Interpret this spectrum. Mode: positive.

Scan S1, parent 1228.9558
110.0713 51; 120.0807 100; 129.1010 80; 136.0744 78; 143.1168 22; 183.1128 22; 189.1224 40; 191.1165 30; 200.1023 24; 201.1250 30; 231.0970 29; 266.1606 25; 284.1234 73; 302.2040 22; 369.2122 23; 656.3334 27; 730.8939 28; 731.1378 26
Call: No confident formula. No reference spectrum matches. Observed at 396 s.

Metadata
Organism: Homo sapiens
MS platform: maXis
Material: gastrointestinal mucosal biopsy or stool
Method: aqueous extract, maXis
Project: Human dataset
Keywords: Human, Gastrointestinal tract
